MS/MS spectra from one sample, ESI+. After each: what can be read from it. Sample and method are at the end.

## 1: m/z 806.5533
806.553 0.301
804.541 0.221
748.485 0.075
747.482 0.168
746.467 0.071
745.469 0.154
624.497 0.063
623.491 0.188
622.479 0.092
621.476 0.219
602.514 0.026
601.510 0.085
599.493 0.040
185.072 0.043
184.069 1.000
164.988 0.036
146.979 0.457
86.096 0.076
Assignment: Neutral losses: C3H9N to 747.482. Fragments with one fitting formula: 86.096 C5H12N+. It comes off at 9.6 min.

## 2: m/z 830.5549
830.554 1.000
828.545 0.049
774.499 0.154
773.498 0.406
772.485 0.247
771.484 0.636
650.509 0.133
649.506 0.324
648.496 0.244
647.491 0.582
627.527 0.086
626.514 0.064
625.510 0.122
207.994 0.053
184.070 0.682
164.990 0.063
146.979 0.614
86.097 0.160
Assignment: Neutral losses: C3H9N to 771.484. Fragments with one fitting formula: 86.097 C5H12N+. Possible markers: 86.097 (leucine or isoleucine immonium). It comes off at 9.7 min.

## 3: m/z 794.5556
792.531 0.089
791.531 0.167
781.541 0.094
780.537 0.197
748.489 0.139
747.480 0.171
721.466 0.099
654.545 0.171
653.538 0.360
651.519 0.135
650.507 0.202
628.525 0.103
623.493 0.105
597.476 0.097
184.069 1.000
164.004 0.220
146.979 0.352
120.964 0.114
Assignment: Neutral losses: C2H8NO4P to 653.538. It comes off at 9.7 min.

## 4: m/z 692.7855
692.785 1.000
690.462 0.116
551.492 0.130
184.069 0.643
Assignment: Likely inorganic or metal-containing ion. A better scan would help confirm this. (p = 0.77). It comes off at 9.8 min.

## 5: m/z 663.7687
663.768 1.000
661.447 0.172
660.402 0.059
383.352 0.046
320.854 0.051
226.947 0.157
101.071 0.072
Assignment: Likely inorganic or metal-containing ion. A better scan would help confirm this. (p = 0.73). It comes off at 9.9 min.

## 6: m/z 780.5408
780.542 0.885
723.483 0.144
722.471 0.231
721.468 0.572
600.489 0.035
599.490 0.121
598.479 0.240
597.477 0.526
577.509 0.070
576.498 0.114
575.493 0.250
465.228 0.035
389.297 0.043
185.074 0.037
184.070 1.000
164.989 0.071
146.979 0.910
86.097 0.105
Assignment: Neutral losses: C3H9N to 721.468. Fragments with one fitting formula: 86.097 C5H12N+. It comes off at 10.0 min.

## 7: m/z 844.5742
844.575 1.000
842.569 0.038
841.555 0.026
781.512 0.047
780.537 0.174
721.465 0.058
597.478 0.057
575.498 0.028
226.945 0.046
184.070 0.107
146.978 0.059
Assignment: Tentative composition C45H83NO11P+. A better scan would help confirm this. (p = 0.72). It comes off at 10.0 min.
Fragment ions: 226.945: C3H2NO9P+•; 597.478: C38H63NO4+•; 721.465: C37H70O11P+ (loss of C8H13N); 780.537: C40H79NO11P+ (loss of C5H4)

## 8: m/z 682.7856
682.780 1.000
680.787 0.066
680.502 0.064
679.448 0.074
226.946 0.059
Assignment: Likely inorganic or metal-containing ion. (p = 0.65). It comes off at 10.1 min.

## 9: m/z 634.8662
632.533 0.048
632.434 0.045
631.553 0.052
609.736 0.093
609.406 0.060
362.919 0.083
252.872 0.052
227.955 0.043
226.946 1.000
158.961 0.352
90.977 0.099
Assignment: Likely inorganic or metal-containing ion. (p = 0.80). It comes off at 10.5 min.

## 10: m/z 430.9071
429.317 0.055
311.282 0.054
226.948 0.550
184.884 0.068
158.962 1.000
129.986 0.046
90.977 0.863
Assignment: Likely inorganic or metal-containing ion. (p = 0.80). It comes off at 10.6 min.

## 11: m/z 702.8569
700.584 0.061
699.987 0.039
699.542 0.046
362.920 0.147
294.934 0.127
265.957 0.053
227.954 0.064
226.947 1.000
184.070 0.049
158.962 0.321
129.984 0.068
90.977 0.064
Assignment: Likely salt cluster ion: C7H14O21P2Na9+. (p = 0.82). It comes off at 10.6 min.

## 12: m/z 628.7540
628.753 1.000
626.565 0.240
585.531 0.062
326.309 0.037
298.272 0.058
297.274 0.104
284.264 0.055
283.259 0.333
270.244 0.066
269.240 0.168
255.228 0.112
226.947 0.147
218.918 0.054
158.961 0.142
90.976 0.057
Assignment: Likely inorganic or metal-containing ion. A better scan would help confirm this. (p = 0.77). It comes off at 10.6 min.

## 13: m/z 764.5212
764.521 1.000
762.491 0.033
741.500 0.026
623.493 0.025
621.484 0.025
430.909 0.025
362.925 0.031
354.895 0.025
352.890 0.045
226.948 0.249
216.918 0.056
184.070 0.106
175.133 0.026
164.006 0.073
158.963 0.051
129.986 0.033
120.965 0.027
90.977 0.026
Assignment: Tentative composition C41H76NNaO8P+. A better scan would help confirm this. It comes off at 10.8 min.

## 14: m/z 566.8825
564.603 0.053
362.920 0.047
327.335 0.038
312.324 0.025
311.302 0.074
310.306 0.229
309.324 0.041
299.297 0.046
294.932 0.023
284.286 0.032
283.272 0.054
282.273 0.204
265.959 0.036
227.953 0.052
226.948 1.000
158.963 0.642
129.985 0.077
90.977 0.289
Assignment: Likely inorganic or metal-containing ion. (p = 0.80). It comes off at 10.8 min.

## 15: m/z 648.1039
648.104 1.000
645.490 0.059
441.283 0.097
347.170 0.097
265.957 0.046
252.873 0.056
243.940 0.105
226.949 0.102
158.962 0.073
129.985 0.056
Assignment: Likely inorganic or metal-containing ion. (p = 0.80). It comes off at 10.8 min.

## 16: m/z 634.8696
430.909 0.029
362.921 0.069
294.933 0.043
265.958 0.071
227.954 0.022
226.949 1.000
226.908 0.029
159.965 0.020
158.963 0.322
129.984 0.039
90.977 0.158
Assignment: Likely inorganic or metal-containing ion. (p = 0.80). It comes off at 11.0 min.

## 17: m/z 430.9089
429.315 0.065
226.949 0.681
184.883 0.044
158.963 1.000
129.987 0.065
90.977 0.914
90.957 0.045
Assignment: Likely inorganic or metal-containing ion. (p = 0.80). It comes off at 11.1 min.

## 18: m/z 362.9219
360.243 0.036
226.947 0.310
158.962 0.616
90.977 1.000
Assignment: Likely inorganic or metal-containing ion. (p = 0.80). It comes off at 11.2 min.

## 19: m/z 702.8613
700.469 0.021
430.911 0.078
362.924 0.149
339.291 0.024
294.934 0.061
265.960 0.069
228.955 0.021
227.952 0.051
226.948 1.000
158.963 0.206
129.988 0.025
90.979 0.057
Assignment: Likely salt cluster ion: C7H14O21P2Na9+. A better scan would help confirm this. (p = 0.66). It comes off at 11.3 min.

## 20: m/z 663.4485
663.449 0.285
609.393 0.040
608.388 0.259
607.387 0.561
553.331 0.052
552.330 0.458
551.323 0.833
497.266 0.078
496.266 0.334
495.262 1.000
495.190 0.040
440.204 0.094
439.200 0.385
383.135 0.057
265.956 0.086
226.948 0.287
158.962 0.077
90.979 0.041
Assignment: Tentative composition C42H64O4P+. A better scan would help confirm this. It comes off at 11.3 min.

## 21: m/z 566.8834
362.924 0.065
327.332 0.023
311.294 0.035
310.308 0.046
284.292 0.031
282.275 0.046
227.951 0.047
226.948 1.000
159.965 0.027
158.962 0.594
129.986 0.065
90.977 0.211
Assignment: Likely inorganic or metal-containing ion. (p = 0.80). It comes off at 11.4 min.

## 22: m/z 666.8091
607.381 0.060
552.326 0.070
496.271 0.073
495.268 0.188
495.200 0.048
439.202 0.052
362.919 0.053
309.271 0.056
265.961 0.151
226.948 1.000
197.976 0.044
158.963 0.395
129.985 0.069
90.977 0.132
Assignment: Likely inorganic or metal-containing ion. (p = 0.80). It comes off at 11.4 min.

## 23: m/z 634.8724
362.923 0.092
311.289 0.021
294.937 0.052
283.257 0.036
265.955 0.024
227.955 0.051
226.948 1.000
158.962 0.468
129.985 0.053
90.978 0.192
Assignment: Likely inorganic or metal-containing ion. (p = 0.80). It comes off at 11.5 min.

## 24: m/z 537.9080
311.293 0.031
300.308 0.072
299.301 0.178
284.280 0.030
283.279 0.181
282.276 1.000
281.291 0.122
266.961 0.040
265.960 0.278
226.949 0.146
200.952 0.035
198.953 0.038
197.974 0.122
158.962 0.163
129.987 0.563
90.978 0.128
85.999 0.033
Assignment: Likely inorganic or metal-containing ion. (p = 0.80). It comes off at 11.5 min.

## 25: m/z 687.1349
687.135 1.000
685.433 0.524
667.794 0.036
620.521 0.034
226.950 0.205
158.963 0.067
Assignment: Likely inorganic or metal-containing ion. A better scan would help confirm this. (p = 0.78). It comes off at 11.6 min.

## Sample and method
Organism or sample type: Mus musculus
Mass spectrometer: impact
Preparation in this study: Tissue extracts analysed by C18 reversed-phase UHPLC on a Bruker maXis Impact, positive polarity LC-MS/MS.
Method: C18 RP-UHPLC positive maXis Impact
Treatment: Trichomonas colonization
Material: uterus
Repository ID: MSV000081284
